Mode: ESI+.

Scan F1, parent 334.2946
57.0705 : 0.22 [C4H9+]
58.0655 : 0.56 [C3H8N+]
70.0654 : 0.35 [C4H8N+]
71.0854 : 0.17 [C5H11+]
74.0613 : 0.10
88.0755 : 1.00 [C4H10NO+]
91.0577 : 0.09
132.1021 : 0.39 [C6H14NO2+]
133.1051 : 0.22
207.0457 : 0.09
231.9913 : 0.06
242.1924 : 0.21
242.2408 : 0.22
Ion formula C18H40NO4+; adduct and structure open. This scan alone may not settle the call. (p = 0.93). Elutes at 852 s.

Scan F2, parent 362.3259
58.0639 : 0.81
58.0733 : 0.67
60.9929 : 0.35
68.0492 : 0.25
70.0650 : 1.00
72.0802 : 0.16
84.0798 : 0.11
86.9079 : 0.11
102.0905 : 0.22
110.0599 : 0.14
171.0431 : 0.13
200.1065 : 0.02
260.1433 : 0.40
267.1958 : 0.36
Tentative composition C20H44NO4+. Elutes at 853 s.

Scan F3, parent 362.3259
89.0592 : 0.03
102.0906 : 0.02
132.0995 : 0.02
173.1063 : 0.01
212.2360 : 0.07 [C14H30N+ (loss of C6H14O4)]
235.1528 : 0.01
256.2733 : 0.10
257.2633 : 0.04
270.2705 : 0.03
300.2894 : 0.40 [C18H38NO2+ (loss of C2H6O2)]
301.2906 : 0.03
344.3130 : 0.06
345.3141 : 0.01
362.3267 : 1.00 [C20H44NO4+ precursor]
Tentative composition C20H44NO4+. (p = 0.73). Elutes at 854 s.

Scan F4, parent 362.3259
57.0710 : 0.06
70.0650 : 1.00 [C4H8N+]
84.0807 : 0.03
86.0943 : 0.22
88.0754 : 0.58 [C4H10NO+]
102.0895 : 0.18
116.0701 : 0.08 [C5H10NO2+]
132.0996 : 0.09
146.1201 : 0.08
209.1182 : 0.16
210.2251 : 0.03
212.2352 : 0.12
256.2653 : 0.04
300.2880 : 0.04
301.2889 : 0.04
301.6987 : 0.01
301.8195 : 0.03
305.1791 : 0.05
349.1590 : 0.13
350.1517 : 0.06
Tentative composition C20H44NO4+. This scan alone may not settle the call. (p = 0.89). Elutes at 854 s.

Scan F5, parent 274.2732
57.0699 : 1.00 [C4H9+]
58.0735 : 0.06
70.0650 : 0.87
71.0837 : 0.11
72.0869 : 0.19
88.0749 : 0.07
89.0784 : 0.14
106.0891 : 0.07
136.0180 : 0.17
149.0925 : 0.19
149.1306 : 0.13
218.0772 : 0.07
256.2608 : 0.09
Ion formula C16H36NO2+; adduct and structure open. This scan alone may not settle the call. (p = 0.95). Elutes at 855 s.

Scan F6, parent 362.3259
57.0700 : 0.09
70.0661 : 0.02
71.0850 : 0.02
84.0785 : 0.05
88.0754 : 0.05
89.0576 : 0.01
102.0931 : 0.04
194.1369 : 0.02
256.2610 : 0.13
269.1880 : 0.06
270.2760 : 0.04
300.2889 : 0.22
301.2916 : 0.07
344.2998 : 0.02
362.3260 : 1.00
Ion formula C20H44NO4+; adduct and structure open. Elutes at 855 s.

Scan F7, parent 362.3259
57.0686 : 0.06
70.0654 : 1.00 [C4H8N+]
81.0692 : 0.26 [C6H9+]
88.0771 : 0.08
102.0902 : 0.05
117.0796 : 0.09
200.1444 : 0.09
258.1348 : 0.17
264.1715 : 0.11
276.1729 : 0.15
Tentative composition C20H44NO4+. (p = 0.61). Elutes at 856 s.
Chance of each structure for C20H43NO4 [M+H]+: 0.16 CCCCCCCCCCCCN(CCOCCO)CCOCCO | 0.84 not listed

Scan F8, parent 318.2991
51.9405 : 0.18
57.0704 : 1.00 [C4H9+]
57.9990 : 0.03
58.0729 : 0.18
69.0534 : 0.04
70.0644 : 0.17 [C4H8N+]
88.0754 : 0.14 [C4H10NO+]
102.0915 : 0.15 [C5H12NO+]
121.0286 : 0.05
156.0545 : 0.02
Tentative composition C18H40NO3+. (p = 0.78). Elutes at 856 s.

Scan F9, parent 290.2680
55.0552 : 0.11
56.0483 : 0.22
57.0695 : 0.11 [C4H9+]
58.0652 : 0.15 [C3H8N+]
71.0865 : 0.04
84.0887 : 0.12
85.1006 : 0.12 [C6H13+]
88.0755 : 1.00 [C4H10NO+]
89.0785 : 0.25
102.0901 : 0.17
132.0513 : 0.05
158.0973 : 0.02
233.1270 : 0.01
242.2496 : 0.07
Likely formula C16H35NO3 ([M+H]+, ion C16H36NO3+). This scan alone may not settle the call. (p = 0.72). Elutes at 857 s.
Chance of each structure for C16H32O3 [M+NH4]+: 0.12 16-hydroxypalmitic acid, O=C(O)CCCCCCCCCCCCCCCO | 0.88 not listed

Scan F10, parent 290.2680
56.0471 : 0.08
57.0708 : 0.27 [C4H9+]
71.0859 : 0.13 [C5H11+]
74.0608 : 0.07 [C3H8NO+]
75.0639 : 0.12
88.0746 : 0.13
150.1125 : 0.04 [C6H16NO3+ (loss of C10H20)]
163.1103 : 0.06
173.9493 : 0.01
184.2046 : 0.06
219.1024 : 0.04
228.2303 : 0.12
235.0335 : 0.09
242.2464 : 0.59 [C15H32NO+ (loss of CH4O2)]
243.2506 : 0.04
244.2503 : 0.08
246.2418 : 0.02
272.2574 : 0.10 [C16H34NO2+ (loss of H2O)]
288.7574 : 0.02
290.2678 : 1.00 [C16H36NO3+ precursor]
Ion formula C16H36NO3+; adduct and structure open. This scan alone may not settle the call. (p = 0.90). Elutes at 859 s.
Chance of each structure for C16H32O3 [M+NH4]+: 0.26 16-hydroxypalmitic acid, O=C(O)CCCCCCCCCCCCCCCO | 0.04 hydroxyhexadecanoate, CCCCCCCCCCCCCCC(O)C(=O)O | 0.70 not listed

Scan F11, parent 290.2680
54.0793 : 0.02
56.0499 : 1.00 [C3H6N+]
57.0698 : 0.27 [C4H9+]
58.0652 : 0.12 [C3H8N+]
69.0692 : 0.11 [C5H9+]
71.0843 : 0.13
72.0808 : 0.12 [C4H10N+]
85.1010 : 0.13 [C6H13+]
88.0753 : 0.16 [C4H10NO+]
91.0543 : 0.12 [C7H7+ (loss of C9H29NO3)]
102.0341 : 0.06
Tentative composition C16H36NO3+. (p = 0.64). Elutes at 859 s.
Chance of each structure for C16H32O3 [M+NH4]+: 0.30 16-hydroxypalmitic acid, O=C(O)CCCCCCCCCCCCCCCO | 0.70 not listed

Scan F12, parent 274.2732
57.0698 : 1.00 [C4H9+]
58.0655 : 0.09 [C3H8N+]
62.9273 : 0.15
70.0635 : 0.11
71.0697 : 0.13
88.0752 : 0.47 [C4H10NO+ (loss of C12H26O)]
106.0676 : 0.04
106.0849 : 0.11
149.0586 : 0.06
259.0745 : 0.07
259.1275 : 0.09
Likely formula C16H35NO2 ([M+H]+, ion C16H36NO2+). This scan alone may not settle the call. (p = 0.91). Elutes at 860 s.
Chance of each structure: 0.42 Lauryldiethanolamine, CCCCCCCCCCCCN(CCO)CCO as [M+H]+ | 0.07 Ethyl myristate, CCCCCCCCCCCCCC(=O)OCC as [M+NH4]+ | 0.51 not listed

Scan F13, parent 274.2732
53.0395 : 0.44 [C4H5+]
56.0499 : 0.48 [C3H6N+]
57.0697 : 1.00 [C4H9+]
57.9091 : 0.05
70.0650 : 0.11 [C4H8N+]
163.0751 : 0.14
Likely formula C16H35NO2 ([M+H]+, ion C16H36NO2+). (p = 0.83). Elutes at 860 s.
Chance of each structure for C16H35NO2 [M+H]+: 0.28 Lauryldiethanolamine, CCCCCCCCCCCCN(CCO)CCO | 0.72 not listed

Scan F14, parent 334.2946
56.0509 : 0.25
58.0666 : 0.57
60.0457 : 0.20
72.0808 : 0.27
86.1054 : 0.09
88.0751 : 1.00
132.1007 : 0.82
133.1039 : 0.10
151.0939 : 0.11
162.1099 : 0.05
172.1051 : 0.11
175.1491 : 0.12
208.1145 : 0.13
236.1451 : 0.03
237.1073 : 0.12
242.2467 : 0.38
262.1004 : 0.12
Tentative composition C18H40NO4+. Elutes at 860 s.

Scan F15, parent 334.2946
55.0536 : 0.06 [C4H7+]
57.0692 : 0.66 [C4H9+]
58.0659 : 0.63 [C3H8N+]
60.0440 : 0.07 [C2H6NO+]
71.0840 : 0.81
74.0616 : 0.14
88.0753 : 1.00 [C4H10NO+]
91.0529 : 0.25
Ion formula C18H40NO4+; adduct and structure open. This scan alone may not settle the call. (p = 0.90). Elutes at 860 s.

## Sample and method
Species: Tunicata
Instrument: 6545 Q-TOF LC/MS
Preparation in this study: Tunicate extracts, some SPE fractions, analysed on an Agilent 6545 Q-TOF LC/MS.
Method: Agilent 6545 Q-TOF LC/MS
Material: tunicate
Title: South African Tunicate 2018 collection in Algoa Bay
